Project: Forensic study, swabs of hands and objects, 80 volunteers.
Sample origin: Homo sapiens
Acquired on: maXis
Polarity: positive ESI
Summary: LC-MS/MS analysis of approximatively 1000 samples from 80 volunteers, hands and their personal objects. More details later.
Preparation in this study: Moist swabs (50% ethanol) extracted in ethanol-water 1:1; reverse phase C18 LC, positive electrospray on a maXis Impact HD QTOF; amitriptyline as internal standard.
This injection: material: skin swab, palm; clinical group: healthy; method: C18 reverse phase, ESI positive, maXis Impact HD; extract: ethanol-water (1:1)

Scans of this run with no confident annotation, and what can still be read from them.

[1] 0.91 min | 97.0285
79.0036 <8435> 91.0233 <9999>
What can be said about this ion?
Best ion formula, uncertain: C5H5O2+. Possibly formed in the source.

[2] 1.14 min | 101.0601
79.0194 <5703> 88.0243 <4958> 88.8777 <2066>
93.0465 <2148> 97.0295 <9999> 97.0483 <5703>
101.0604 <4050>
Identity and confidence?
Best ion formula, uncertain: C5H9O2+. A better scan would help confirm this. Much of the strong signal is not assigned to this ion.

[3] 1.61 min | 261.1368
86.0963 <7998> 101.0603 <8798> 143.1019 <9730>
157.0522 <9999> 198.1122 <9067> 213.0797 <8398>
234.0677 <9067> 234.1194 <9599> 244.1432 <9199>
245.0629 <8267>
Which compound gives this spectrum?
Small ions: 101.0603 C5H9O2+, 86.0963 C5H12N+.

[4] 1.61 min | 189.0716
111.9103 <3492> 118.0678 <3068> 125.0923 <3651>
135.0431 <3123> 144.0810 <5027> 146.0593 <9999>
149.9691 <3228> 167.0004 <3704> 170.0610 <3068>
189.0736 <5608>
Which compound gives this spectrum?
Not annotated.

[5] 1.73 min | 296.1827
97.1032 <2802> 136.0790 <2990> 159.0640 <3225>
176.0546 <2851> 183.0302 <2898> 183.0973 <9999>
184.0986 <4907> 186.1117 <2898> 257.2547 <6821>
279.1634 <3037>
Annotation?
Best ion formula, uncertain: C16H26NO4+. The call may need more than this one scan. Much of the strong signal is not assigned to this ion.

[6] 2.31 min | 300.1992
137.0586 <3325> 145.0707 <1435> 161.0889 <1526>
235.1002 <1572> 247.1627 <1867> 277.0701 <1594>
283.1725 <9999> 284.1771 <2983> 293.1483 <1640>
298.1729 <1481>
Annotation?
Neutral losses: NH3 to 283.1725. Tentative formulas, best first: C16H30NO2S+ (score 0.08, explains 31%).

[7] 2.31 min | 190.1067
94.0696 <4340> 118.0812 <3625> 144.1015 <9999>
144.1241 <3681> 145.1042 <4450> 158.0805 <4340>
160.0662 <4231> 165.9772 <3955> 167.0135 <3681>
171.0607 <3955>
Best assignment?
Neutral losses: CH4O to 158.0805, CH2O2 to 144.1015.

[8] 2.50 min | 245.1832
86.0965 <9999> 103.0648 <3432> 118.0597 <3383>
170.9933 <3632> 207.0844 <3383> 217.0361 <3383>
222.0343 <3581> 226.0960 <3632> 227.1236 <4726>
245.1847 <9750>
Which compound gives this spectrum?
Unknown.

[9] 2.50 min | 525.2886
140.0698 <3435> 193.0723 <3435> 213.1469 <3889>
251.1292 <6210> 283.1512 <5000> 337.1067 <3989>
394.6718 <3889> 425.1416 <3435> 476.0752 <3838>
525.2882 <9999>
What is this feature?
Best ion formula, uncertain: C22H46NaO12+. This ion alone may not settle the call. Much of the strong signal is not assigned to this ion.

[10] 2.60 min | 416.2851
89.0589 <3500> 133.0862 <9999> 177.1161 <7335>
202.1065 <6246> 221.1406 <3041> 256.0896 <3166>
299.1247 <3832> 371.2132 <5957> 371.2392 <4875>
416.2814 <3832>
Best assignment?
Small ions: 133.0862 C6H13O3+, 89.0589 C4H9O2+.

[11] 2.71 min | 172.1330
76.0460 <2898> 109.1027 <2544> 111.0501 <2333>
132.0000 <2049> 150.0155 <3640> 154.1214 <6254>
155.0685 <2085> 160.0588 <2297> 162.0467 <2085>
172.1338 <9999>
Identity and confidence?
C9H18NO2+; most likely C9H17NO2 as [M+H]+. No structure assigned. Much of the strong signal is not assigned to this ion.

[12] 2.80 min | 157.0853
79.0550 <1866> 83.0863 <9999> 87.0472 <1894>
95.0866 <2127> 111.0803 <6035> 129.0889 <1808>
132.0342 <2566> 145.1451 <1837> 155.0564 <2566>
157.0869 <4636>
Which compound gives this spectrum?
The ion is C8H13O3+.

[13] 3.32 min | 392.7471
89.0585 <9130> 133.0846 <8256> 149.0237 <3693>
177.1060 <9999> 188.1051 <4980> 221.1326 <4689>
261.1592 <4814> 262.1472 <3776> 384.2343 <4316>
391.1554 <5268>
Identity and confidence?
Small ions: 89.0585 C4H9O2+.

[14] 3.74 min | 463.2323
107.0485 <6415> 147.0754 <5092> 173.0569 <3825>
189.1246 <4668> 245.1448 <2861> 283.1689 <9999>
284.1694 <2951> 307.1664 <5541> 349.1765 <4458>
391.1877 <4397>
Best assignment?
Best ion formula, uncertain: C25H35O8+. A better scan would help confirm this. Much of the strong signal is not assigned to this ion.

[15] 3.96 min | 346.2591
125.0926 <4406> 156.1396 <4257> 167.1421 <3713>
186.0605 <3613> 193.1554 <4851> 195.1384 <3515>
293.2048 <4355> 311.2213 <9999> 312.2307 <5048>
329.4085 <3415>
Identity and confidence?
Best ion formula, uncertain: C18H36NO5+. A better scan would help confirm this. Much of the strong signal is not assigned to this ion.

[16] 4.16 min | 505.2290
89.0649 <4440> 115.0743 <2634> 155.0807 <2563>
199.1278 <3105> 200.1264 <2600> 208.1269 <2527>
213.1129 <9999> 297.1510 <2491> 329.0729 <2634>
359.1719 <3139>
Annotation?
Best ion formula, uncertain: C23H37O12+. A better scan would help confirm this. Much of the strong signal is not assigned to this ion.

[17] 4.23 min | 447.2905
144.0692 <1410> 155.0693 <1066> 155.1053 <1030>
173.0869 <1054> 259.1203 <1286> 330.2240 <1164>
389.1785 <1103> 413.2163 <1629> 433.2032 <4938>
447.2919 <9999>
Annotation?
Best ion formula, uncertain: C21H44NaO8+. This ion alone may not settle the call.

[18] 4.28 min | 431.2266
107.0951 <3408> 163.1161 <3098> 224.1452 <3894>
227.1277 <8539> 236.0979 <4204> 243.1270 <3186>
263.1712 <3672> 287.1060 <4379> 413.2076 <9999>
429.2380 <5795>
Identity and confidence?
No confident match or formula.

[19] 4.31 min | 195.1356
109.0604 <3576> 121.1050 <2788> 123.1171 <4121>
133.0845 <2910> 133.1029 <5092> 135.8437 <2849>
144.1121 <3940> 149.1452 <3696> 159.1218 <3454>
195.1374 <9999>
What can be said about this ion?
Small ions: 123.1171 C9H15+.

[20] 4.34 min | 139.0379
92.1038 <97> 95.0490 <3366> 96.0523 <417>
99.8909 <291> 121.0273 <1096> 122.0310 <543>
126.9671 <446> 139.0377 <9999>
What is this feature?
C7H7O3+; most likely C7H6O3 as [M+H]+. No structure assigned. Likely class: Benzene and substituted derivatives. A better scan would help confirm this.
Assigned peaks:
  95.0490 = C6H7O+ (loss of CO2)
  121.0273 = C7H5O2+ (loss of H2O)
  139.0377 = C7H7O3+ precursor
Possible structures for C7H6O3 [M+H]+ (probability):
  4-Hydroxybenzoic acid, O=C(O)c1ccc(O)cc1: 0.27
  3-hydroxybenzoic acid, O=C(O)c1cccc(O)c1: 0.04
  something else: 0.69

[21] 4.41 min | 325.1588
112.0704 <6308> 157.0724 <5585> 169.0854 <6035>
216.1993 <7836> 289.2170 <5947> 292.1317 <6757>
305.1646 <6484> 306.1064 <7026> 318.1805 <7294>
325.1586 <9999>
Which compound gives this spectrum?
Best ion formula, uncertain: C15H26NaO6+. This ion alone may not settle the call. Much of the strong signal is not assigned to this ion.

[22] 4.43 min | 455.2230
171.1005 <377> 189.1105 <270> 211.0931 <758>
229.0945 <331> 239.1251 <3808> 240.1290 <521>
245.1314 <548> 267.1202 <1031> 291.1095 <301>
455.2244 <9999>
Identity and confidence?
Best ion formula, uncertain: C21H36NaO9+.
Assigned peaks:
  171.1005 = C9H15O3+
  189.1105 = C9H17O4+
  211.0931 = C9H16NaO4+
  239.1251 = C11H20NaO4+
  245.1314 = C19H17+
  455.2244 = C21H36NaO9+ precursor

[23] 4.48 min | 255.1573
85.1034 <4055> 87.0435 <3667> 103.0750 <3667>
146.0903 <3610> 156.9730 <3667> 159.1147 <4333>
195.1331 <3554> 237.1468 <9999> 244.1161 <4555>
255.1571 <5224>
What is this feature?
Best ion formula, uncertain: C14H23O4+. Much of the strong signal is not assigned to this ion.

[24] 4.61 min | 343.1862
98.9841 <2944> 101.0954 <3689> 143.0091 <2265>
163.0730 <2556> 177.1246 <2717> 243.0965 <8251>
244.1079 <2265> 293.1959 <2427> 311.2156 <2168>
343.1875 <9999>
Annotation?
No annotation.

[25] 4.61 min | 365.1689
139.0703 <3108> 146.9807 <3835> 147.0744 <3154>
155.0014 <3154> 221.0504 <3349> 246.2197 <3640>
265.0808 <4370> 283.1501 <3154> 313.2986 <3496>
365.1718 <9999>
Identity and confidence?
Best ion formula, uncertain: C14H31NaO7P+. The call may need more than this one scan.

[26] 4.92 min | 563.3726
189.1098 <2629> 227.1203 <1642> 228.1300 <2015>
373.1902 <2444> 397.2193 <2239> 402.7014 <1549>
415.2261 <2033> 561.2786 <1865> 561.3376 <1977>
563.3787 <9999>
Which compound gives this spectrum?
Best ion formula, uncertain: C27H56NaO10+. This ion alone may not settle the call. Much of the strong signal is not assigned to this ion.

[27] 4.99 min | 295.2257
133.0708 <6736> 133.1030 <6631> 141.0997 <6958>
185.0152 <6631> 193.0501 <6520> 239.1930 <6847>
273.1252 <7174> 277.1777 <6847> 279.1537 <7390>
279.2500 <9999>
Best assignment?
Best ion formula, uncertain: C18H31O3+. Much of the strong signal is not assigned to this ion.

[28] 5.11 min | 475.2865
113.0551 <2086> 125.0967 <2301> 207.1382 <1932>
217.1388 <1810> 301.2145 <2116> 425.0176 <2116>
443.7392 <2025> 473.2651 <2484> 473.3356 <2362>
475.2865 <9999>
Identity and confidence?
Best ion formula, uncertain: C22H44NaO9+. This ion alone may not settle the call. Much of the strong signal is not assigned to this ion.

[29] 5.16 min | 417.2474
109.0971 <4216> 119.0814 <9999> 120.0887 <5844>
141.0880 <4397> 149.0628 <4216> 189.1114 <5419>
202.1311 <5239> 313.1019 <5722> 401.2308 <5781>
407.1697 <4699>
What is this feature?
Best ion formula, uncertain: C21H37O8+. The call may need more than this one scan. Much of the strong signal is not assigned to this ion.

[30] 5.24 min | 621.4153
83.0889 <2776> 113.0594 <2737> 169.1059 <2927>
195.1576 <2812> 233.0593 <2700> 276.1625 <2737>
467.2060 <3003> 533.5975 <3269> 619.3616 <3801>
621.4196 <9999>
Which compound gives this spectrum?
Best ion formula, uncertain: C30H62NaO11+. This ion alone may not settle the call. Much of the strong signal is not assigned to this ion.

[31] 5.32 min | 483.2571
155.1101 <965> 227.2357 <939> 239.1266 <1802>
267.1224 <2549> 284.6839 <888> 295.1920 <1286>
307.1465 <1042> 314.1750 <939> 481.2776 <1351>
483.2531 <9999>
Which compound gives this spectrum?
Best ion formula, uncertain: C23H40NaO9+. This ion alone may not settle the call.

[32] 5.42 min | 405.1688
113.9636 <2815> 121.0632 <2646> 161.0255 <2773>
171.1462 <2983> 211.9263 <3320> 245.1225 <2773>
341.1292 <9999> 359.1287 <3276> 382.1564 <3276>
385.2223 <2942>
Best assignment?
Neutral losses: C2H6O to 359.1287.

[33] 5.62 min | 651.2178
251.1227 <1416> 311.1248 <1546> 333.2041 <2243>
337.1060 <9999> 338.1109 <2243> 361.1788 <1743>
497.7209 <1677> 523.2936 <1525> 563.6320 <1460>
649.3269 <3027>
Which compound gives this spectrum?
Best ion formula, uncertain: C36H36NaO10+. Much of the strong signal is not assigned to this ion.

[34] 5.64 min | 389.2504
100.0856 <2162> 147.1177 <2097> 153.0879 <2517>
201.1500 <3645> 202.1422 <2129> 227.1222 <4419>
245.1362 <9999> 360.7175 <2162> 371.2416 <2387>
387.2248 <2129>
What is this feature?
Neutral losses: H2O to 371.2416. Small ions: 100.0856 C4H10N3+. Tentative formulas, best first: C16H33N6O5+ (score 0.11, explains 64%).
